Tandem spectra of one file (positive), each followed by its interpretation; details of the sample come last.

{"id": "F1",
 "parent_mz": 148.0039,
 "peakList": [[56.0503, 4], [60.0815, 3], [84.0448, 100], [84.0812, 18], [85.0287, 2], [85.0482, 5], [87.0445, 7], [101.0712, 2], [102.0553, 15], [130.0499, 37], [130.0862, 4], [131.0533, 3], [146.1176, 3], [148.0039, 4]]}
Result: Ion formula probably C2H7NNaO3S+. This spectrum alone may not be enough to confirm it. Much of the strong signal is not assigned to this ion. RT 0.4 min.

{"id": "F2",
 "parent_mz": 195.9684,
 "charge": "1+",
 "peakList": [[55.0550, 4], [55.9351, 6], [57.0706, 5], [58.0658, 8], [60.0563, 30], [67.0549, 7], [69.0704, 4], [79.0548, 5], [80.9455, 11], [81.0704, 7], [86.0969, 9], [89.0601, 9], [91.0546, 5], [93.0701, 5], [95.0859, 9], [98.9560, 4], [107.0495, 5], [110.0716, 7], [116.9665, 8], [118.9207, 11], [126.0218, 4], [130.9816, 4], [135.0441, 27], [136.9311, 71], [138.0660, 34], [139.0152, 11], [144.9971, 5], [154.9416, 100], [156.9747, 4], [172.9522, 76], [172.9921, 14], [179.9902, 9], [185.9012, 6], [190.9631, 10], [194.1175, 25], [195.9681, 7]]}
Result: Reads as metal adduct ion. (p = 0.55). RT 0.4 min.

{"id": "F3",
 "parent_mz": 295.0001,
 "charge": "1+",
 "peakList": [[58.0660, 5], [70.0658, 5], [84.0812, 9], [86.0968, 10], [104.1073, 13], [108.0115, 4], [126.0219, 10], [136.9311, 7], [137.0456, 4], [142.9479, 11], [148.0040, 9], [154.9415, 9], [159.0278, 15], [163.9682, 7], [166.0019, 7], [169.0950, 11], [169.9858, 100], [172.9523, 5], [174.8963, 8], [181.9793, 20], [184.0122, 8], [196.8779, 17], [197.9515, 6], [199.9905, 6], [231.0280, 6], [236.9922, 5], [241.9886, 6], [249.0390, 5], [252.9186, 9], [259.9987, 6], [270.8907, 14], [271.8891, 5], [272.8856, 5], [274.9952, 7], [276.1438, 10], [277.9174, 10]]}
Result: Small ions: 86.0968 C5H12N+, 84.0812 C5H10N+, 70.0658 C4H8N+, 58.0660 C3H8N+. Formula: undetermined. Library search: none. RT 0.4 min.

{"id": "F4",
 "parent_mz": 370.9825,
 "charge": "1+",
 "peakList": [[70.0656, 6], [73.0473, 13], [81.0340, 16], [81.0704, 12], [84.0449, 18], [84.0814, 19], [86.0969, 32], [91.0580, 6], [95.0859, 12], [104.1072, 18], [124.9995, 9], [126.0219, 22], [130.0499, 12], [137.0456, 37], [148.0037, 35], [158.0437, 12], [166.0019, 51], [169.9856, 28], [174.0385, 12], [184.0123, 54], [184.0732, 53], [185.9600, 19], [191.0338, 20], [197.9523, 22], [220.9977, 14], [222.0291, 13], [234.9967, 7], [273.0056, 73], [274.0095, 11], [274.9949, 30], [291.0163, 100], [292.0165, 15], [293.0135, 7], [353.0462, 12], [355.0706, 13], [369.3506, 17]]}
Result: Precursor loses HPO3 to 291.0163, H3PO4 to 273.0056. Small ions: 130.0499 C5H8NO3+, 104.1072 C5H14NO+, 95.0859 C7H11+, 86.0969 C5H12N+, 84.0814 C5H10N+, 84.0449 C4H6NO+, 81.0704 C6H9+, 81.0340 C5H5O+, 70.0656 C4H8N+. Formula: undetermined. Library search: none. RT 0.4 min.

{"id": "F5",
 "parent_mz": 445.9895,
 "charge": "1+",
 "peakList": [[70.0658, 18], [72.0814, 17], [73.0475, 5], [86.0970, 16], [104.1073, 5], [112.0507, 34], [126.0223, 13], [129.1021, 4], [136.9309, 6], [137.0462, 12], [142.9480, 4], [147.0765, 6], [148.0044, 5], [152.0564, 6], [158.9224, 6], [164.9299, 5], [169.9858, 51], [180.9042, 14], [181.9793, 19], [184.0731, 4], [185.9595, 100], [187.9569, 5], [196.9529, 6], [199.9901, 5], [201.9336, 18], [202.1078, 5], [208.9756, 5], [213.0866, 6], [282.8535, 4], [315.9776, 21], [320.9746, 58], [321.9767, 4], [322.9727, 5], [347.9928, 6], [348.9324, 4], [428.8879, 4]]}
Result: Small ions: 147.0765 C5H11N2O3+, 137.0462 C5H5N4O+, 112.0507 C4H6N3O+, 86.0970 C5H12N+, 72.0814 C4H10N+, 70.0658 C4H8N+. Formula: undetermined. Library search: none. RT 0.4 min.

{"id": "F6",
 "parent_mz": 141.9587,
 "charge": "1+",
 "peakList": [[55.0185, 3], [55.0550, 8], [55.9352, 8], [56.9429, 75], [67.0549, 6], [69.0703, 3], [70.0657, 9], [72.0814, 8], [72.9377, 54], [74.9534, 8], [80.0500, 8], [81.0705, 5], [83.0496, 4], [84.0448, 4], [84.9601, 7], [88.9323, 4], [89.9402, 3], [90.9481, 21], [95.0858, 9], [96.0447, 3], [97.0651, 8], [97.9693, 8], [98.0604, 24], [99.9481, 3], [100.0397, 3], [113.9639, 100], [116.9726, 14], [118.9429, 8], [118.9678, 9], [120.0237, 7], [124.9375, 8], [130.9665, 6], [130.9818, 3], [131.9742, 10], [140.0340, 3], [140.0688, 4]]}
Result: Reads as iron adduct ion (FeC3H4NO2+). (p = 0.97). RT 0.4 min.

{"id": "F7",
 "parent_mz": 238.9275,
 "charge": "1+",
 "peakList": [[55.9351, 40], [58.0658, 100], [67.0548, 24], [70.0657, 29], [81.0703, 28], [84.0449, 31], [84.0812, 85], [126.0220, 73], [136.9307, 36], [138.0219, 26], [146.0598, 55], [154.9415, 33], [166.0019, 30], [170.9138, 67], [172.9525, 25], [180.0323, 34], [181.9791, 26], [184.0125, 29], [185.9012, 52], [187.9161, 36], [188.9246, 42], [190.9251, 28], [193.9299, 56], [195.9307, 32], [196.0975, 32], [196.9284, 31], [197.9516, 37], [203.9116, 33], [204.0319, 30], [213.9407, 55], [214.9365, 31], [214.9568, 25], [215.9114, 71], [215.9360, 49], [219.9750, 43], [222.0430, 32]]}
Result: Reads as inorganic or metal-containing ion. (p = 0.80). RT 0.4 min.

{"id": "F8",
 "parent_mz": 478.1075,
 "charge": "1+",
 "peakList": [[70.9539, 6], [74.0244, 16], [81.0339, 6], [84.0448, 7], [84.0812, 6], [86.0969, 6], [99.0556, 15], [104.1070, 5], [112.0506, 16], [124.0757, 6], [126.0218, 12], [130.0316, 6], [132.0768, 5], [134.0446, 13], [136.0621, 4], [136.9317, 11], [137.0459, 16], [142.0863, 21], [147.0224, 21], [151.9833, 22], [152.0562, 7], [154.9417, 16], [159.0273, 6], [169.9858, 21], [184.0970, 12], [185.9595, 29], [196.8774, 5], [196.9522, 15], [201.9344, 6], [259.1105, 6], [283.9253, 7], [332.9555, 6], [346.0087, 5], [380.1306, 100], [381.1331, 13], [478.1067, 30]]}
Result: Small ions: 112.0506 C4H6N3O+, 99.0556 C4H7N2O+, 86.0969 C5H12N+, 84.0812 C5H10N+, 84.0448 C4H6NO+, 81.0339 C5H5O+, 74.0244 C2H4NO2+. Formula: undetermined. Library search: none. RT 0.4 min.

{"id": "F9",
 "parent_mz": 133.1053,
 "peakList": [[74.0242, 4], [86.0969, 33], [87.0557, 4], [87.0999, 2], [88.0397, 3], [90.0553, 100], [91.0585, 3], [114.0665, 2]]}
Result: Ion C6H14NO2+, likely [M+H]+ of C6H13NO2; structure open. What was isolated is the M+1 isotope of that ion. (p = 0.90). RT 0.4 min.

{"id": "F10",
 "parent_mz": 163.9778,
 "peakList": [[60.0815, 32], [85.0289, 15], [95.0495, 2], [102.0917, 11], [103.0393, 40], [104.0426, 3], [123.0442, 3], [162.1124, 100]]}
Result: Ion formula probably C2H7KNO3S+. Another ion of the same compound would help confirm this. Much of the strong signal is not assigned to this ion. RT 0.4 min.

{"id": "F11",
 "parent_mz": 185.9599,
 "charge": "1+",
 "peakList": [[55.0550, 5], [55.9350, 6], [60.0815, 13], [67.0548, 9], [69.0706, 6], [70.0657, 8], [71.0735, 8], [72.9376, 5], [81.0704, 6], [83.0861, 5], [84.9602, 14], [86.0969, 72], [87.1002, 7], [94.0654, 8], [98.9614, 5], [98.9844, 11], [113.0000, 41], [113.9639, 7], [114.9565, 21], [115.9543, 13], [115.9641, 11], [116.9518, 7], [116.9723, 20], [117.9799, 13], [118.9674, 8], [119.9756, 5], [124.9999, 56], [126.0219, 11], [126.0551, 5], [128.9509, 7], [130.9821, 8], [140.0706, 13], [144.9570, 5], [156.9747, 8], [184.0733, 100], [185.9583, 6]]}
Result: Reads as inorganic or metal-containing ion. A better scan would help confirm this. (p = 0.78). RT 0.4 min.

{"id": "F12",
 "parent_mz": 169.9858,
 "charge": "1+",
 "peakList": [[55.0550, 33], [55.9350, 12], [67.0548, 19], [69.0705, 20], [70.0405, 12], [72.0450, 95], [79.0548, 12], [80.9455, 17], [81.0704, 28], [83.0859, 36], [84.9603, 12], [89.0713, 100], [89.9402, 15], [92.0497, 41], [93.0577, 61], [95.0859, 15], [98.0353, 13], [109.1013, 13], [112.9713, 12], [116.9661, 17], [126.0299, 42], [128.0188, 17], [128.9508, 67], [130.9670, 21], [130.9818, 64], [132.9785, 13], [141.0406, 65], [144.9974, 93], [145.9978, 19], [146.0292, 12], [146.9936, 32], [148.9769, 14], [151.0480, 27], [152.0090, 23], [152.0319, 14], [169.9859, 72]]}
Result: Formula: undetermined. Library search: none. RT 0.4 min.

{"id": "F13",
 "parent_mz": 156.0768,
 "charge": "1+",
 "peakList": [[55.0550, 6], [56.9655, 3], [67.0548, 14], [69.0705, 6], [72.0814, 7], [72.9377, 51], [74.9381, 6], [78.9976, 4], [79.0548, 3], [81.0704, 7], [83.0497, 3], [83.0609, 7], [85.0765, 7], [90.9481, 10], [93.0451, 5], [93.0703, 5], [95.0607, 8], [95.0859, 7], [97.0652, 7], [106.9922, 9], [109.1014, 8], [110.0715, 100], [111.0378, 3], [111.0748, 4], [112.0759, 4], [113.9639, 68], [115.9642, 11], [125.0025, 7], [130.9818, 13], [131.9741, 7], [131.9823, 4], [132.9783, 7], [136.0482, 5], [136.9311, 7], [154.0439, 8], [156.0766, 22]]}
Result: Best structure, with high confidence: histidine, NC(Cc1c[nH]cn1)C(=O)O (C6H9N3O2, [M+H]+). Much of the strong signal is not assigned to this ion. RT 0.4 min.

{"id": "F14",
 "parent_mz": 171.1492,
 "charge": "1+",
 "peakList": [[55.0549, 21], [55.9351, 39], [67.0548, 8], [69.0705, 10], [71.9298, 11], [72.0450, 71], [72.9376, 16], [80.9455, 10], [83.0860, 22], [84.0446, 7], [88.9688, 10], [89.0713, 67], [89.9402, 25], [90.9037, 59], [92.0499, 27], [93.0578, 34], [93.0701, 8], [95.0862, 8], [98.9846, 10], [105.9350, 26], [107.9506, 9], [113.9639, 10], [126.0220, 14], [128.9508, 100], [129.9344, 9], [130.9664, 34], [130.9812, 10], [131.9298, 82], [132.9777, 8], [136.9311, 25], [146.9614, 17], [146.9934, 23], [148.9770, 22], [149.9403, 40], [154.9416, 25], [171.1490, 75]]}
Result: Ion formula probably C9H19N2O+. Another ion of the same compound would help confirm this. Much of the strong signal is not assigned to this ion. RT 0.4 min.

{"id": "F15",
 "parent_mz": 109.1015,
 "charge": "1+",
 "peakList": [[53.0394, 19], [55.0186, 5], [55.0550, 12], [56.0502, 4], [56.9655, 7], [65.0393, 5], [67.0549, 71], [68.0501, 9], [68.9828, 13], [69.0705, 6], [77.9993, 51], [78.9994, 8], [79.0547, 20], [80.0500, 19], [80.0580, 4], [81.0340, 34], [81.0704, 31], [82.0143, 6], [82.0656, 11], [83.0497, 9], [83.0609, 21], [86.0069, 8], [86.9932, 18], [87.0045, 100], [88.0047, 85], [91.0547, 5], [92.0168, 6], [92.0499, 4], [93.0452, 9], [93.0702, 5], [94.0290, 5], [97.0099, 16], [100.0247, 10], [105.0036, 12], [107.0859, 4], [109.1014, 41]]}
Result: Ion formula probably C8H13+. A better scan would help confirm this. Much of the strong signal is not assigned to this ion. RT 0.5 min.

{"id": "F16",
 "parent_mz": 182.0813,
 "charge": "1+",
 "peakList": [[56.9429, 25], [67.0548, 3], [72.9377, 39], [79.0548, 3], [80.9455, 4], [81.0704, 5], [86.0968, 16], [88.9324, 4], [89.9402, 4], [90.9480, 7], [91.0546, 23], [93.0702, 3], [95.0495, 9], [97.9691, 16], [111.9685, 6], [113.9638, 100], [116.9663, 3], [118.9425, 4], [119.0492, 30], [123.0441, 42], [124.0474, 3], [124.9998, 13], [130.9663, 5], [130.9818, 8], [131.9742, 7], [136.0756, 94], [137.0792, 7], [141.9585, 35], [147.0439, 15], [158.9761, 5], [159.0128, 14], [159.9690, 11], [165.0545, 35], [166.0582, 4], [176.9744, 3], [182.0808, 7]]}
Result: The ion is C9H12NO3+. RT 0.5 min.

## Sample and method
Mass spectrometer: Q Exactive
Run type: pooled QC
Method: C8 column, positive mode, Q Exactive
Title: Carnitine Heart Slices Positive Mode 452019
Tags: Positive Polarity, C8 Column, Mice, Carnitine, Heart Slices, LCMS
